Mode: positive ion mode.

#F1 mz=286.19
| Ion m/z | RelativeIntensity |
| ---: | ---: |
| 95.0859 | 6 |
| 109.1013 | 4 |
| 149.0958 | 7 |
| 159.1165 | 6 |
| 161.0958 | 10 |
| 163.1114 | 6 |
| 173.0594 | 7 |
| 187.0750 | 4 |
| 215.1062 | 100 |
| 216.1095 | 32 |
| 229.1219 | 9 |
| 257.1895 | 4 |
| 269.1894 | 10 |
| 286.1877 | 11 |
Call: Tentative composition C19H25O2+. The selected precursor is its M+1 isotope peak. Retention 50.9 min.

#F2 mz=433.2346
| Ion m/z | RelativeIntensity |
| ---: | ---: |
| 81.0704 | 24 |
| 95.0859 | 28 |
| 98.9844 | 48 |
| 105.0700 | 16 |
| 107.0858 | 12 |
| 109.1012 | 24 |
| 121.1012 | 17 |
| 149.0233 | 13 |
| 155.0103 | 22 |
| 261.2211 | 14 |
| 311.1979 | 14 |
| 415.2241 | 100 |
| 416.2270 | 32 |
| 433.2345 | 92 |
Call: Fragments with one fitting formula: 109.1012 C8H13+, 107.0858 C8H11+, 105.0700 C8H9+. Retention 50.9 min.

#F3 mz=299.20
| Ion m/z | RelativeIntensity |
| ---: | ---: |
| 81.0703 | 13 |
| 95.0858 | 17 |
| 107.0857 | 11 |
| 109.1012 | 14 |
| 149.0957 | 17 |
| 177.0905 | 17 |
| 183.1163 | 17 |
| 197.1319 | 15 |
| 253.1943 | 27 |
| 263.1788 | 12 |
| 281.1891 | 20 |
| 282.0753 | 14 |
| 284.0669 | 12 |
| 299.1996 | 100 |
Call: Fragments with one fitting formula: 149.0957 C10H13O+, 109.1012 C8H13+, 107.0857 C8H11+, 95.0858 C7H11+. Retention 50.9 min.

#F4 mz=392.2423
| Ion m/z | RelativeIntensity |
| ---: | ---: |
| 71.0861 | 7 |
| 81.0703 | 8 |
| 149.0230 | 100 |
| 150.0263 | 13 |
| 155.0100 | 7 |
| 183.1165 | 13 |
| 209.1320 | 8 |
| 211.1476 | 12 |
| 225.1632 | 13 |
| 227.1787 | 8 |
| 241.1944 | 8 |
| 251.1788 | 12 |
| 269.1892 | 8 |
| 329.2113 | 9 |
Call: No annotation. Retention 50.6 min.

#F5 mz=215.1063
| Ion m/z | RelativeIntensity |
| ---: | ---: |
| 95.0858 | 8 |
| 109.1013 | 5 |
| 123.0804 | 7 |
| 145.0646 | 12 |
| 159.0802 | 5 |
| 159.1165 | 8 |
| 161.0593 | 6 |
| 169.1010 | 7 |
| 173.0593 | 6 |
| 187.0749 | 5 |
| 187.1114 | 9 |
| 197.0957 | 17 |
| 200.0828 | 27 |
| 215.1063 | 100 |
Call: Fragments with one fitting formula: 169.1010 C13H13+, 159.1165 C12H15+, 123.0804 C8H11O+, 109.1013 C8H13+, 95.0858 C7H11+. Retention 50.9 min.

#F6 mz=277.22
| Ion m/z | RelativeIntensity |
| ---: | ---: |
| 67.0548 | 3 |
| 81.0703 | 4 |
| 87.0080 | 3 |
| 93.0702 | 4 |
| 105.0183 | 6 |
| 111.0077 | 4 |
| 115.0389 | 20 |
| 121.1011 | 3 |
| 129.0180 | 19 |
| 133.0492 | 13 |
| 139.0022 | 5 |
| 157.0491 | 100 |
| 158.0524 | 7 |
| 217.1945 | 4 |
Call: Unassigned. Retention 50.8 min.

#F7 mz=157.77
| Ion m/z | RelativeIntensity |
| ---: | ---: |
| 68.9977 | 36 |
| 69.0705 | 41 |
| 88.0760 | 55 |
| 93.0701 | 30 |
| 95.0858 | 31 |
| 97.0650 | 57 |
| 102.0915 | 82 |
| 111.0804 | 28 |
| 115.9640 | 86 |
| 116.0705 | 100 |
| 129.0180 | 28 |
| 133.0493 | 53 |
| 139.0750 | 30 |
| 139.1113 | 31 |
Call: Unassigned. Retention 50.7 min.

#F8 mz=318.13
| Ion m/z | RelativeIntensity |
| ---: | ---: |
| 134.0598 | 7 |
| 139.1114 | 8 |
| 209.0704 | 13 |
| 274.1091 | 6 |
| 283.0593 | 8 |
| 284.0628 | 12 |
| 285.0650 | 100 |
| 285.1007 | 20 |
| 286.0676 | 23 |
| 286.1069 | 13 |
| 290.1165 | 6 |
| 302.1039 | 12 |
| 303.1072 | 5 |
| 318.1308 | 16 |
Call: Likely metal adduct ion. Retention 50.7 min.

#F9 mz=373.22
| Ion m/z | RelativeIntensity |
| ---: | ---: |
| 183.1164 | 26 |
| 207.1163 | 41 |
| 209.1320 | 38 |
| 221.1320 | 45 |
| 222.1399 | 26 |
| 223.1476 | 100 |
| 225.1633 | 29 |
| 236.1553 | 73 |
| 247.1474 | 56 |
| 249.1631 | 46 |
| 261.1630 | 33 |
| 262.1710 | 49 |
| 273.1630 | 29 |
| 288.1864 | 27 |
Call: Not annotated. Retention 51.0 min.

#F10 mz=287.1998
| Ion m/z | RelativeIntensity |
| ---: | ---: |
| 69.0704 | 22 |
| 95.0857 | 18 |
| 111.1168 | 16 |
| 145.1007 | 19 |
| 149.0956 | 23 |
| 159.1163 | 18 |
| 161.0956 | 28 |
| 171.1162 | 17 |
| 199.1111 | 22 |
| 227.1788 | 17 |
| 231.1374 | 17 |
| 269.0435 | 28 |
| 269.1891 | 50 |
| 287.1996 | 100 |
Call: Fragments with one fitting formula: 171.1162 C13H15+, 159.1163 C12H15+, 149.0956 C10H13O+, 145.1007 C11H13+, 111.1168 C8H15+, 95.0857 C7H11+. Retention 50.7 min.

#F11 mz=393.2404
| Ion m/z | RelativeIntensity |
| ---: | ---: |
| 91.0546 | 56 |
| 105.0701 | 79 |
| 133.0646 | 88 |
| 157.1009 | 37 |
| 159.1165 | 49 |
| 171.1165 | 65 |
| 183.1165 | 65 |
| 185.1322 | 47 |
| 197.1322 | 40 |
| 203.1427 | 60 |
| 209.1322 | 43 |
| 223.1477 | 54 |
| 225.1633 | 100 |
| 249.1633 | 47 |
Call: Fragments with one fitting formula: 171.1165 C13H15+, 159.1165 C12H15+, 157.1009 C12H13+, 105.0701 C8H9+. Retention 51.0 min.

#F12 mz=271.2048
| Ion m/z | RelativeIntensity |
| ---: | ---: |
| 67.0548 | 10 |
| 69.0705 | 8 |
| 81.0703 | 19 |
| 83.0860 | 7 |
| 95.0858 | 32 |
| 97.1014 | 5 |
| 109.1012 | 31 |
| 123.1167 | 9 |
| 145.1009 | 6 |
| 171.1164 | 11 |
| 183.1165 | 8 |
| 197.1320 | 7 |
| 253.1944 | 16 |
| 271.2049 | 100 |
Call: Fragments with one fitting formula: 171.1164 C13H15+, 145.1009 C11H13+, 123.1167 C9H15+, 109.1012 C8H13+, 97.1014 C7H13+, 95.0858 C7H11+. Retention 50.8 min.

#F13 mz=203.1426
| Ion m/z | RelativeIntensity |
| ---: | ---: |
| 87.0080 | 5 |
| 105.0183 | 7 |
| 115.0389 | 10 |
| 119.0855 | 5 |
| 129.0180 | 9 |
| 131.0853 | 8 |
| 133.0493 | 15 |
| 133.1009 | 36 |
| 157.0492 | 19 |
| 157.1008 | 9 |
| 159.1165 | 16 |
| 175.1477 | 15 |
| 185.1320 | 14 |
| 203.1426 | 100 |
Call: Fragments with one fitting formula: 159.1165 C12H15+, 157.1008 C12H13+, 133.1009 C10H13+, 131.0853 C10H11+, 119.0855 C9H11+. Retention 51.0 min.

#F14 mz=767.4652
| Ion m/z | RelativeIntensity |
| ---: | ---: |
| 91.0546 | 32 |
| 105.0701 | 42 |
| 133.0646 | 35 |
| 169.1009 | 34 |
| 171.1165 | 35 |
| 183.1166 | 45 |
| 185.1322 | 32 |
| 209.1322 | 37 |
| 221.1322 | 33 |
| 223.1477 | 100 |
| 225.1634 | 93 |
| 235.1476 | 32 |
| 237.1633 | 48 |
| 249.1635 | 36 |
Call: Fragments with one fitting formula: 171.1165 C13H15+, 169.1009 C13H13+, 105.0701 C8H9+, 91.0546 C7H7+. Commonly read as 91.0546 (benzyl or tropylium), though other structures fit. Retention 50.9 min.

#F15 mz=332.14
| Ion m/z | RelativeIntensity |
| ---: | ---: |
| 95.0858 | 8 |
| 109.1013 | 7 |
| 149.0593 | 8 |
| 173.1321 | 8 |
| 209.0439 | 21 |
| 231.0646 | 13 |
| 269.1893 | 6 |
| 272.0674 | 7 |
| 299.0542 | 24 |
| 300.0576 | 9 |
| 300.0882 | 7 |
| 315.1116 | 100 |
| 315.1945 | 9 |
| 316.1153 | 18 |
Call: Fragments with one fitting formula: 173.1321 C13H17+, 109.1013 C8H13+, 95.0858 C7H11+. Retention 50.8 min.

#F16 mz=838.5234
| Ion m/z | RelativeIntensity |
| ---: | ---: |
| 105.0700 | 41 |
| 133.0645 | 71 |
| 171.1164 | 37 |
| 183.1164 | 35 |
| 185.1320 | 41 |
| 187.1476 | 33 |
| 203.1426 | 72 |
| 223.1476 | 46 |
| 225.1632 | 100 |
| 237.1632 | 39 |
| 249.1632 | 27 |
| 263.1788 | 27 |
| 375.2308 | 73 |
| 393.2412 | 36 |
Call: Fragments with one fitting formula: 171.1164 C13H15+, 105.0700 C8H9+. Retention 50.9 min.

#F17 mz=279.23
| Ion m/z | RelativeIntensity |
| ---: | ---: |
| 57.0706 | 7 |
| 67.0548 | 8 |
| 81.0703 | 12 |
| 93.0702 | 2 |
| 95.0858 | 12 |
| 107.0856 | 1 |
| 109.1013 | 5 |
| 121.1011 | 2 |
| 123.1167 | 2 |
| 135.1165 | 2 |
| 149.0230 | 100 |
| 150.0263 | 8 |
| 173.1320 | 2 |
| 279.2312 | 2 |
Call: Fragments with one fitting formula: 109.1013 C8H13+. Retention 50.9 min.

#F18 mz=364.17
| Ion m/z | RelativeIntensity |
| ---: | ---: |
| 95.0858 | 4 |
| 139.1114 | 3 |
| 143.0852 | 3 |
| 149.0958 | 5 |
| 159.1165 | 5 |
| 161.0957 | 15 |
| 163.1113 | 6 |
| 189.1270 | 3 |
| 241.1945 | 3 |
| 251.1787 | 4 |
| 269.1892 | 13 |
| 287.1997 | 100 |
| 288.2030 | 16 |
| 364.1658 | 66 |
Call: Fragments with one fitting formula: 163.1113 C11H15O+, 149.0958 C10H13O+. Retention 50.9 min.

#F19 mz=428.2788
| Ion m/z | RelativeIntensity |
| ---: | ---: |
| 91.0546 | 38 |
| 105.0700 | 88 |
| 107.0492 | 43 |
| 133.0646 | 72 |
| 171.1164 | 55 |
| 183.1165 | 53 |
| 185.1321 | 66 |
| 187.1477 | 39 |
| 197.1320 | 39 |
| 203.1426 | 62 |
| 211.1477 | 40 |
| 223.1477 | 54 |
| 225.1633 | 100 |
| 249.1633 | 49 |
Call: Fragments with one fitting formula: 171.1164 C13H15+, 107.0492 C7H7O+, 105.0700 C8H9+, 91.0546 C7H7+. Commonly read as 91.0546 (benzyl or tropylium), though other structures fit. Retention 50.9 min.

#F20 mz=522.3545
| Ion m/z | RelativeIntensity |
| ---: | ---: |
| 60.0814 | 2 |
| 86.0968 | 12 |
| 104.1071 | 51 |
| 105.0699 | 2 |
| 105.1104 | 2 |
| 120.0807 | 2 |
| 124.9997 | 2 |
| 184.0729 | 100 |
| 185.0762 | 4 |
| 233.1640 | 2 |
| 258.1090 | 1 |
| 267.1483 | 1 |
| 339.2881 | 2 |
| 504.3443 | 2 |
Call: Fragments with one fitting formula: 104.1071 C5H14NO+, 86.0968 C5H12N+. Commonly read as 104.1071 (choline), though other structures fit. Retention 51.0 min.

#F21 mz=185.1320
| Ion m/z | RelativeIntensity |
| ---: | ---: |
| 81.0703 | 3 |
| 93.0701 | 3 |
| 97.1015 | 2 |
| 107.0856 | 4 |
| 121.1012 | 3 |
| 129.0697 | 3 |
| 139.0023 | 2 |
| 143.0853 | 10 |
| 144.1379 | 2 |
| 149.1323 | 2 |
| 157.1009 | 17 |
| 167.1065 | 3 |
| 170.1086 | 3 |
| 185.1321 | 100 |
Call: Fragments with one fitting formula: 157.1009 C12H13+, 143.0853 C11H11+, 129.0697 C10H9+, 107.0856 C8H11+, 97.1015 C7H13+, 93.0701 C7H9+. Retention 51.0 min.

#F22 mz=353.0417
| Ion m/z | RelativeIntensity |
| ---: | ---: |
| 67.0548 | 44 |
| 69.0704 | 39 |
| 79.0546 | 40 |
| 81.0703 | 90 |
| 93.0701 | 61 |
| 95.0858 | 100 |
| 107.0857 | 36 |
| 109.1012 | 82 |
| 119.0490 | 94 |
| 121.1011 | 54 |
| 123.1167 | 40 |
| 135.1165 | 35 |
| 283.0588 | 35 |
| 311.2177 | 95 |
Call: Fragments with one fitting formula: 135.1165 C10H15+, 123.1167 C9H15+, 109.1012 C8H13+, 107.0857 C8H11+, 95.0858 C7H11+, 93.0701 C7H9+. Retention 50.6 min.

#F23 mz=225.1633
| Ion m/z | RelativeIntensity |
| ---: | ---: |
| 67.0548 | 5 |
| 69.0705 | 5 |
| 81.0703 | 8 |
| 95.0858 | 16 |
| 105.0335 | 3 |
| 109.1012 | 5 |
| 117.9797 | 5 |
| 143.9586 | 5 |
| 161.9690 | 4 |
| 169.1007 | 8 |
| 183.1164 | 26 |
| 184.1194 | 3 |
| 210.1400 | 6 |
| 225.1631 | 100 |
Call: Fragments with one fitting formula: 169.1007 C13H13+, 109.1012 C8H13+, 95.0858 C7H11+. Retention 50.9 min.

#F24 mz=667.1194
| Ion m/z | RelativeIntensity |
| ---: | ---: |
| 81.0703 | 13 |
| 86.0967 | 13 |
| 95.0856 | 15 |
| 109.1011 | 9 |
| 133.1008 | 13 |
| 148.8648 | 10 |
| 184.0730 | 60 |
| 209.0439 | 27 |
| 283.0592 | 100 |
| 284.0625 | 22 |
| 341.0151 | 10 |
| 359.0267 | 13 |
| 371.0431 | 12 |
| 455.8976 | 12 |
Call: Fragments with one fitting formula: 133.1008 C10H13+, 109.1011 C8H13+, 95.0856 C7H11+, 86.0967 C5H12N+. Retention 50.7 min.

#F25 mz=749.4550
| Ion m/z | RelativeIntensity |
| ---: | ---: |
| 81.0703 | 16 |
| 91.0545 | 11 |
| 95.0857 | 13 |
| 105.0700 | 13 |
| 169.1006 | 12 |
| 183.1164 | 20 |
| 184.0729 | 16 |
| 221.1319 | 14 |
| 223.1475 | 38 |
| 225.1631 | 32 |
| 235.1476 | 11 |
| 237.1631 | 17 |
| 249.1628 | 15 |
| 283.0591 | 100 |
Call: Fragments with one fitting formula: 169.1006 C13H13+, 105.0700 C8H9+, 95.0857 C7H11+, 91.0545 C7H7+. Retention 51.0 min.

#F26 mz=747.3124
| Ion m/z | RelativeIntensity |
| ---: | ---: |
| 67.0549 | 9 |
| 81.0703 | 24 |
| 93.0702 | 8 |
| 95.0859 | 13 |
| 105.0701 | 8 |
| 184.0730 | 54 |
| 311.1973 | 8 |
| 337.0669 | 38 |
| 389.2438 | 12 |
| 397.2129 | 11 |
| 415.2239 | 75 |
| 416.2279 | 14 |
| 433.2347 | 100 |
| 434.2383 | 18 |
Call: Fragments with one fitting formula: 105.0701 C8H9+, 95.0859 C7H11+. Retention 50.9 min.

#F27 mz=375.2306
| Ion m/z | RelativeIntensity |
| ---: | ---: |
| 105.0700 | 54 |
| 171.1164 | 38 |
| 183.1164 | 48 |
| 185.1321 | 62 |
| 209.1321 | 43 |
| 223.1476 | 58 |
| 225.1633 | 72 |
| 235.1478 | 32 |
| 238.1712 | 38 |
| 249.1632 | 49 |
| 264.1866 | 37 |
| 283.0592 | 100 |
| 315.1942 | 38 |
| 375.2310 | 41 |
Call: Likely calcium adduct ion: CaC17H37NO5+. Retention 50.8 min.

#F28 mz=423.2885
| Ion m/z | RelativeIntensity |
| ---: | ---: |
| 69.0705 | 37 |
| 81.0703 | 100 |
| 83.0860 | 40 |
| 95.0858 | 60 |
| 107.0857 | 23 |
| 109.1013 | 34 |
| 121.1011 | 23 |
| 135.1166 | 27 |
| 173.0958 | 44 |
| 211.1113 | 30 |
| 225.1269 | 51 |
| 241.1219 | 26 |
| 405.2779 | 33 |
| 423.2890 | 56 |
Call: Fragments with one fitting formula: 135.1166 C10H15+, 109.1013 C8H13+, 107.0857 C8H11+, 95.0858 C7H11+. Retention 50.7 min.

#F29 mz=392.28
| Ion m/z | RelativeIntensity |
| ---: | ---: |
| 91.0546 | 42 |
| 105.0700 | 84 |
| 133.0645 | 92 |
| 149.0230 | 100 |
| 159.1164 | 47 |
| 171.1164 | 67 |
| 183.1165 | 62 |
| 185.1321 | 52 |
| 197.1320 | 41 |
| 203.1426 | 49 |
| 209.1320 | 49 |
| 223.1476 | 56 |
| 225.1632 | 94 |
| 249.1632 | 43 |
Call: Fragments with one fitting formula: 171.1164 C13H15+, 159.1164 C12H15+, 105.0700 C8H9+, 91.0546 C7H7+. Commonly read as 91.0546 (benzyl or tropylium), though other structures fit. Retention 50.9 min.

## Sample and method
Organism or sample type: Aspergillus wentii
MS platform: Q Exactive
Dataset: FAC-MS A terreus
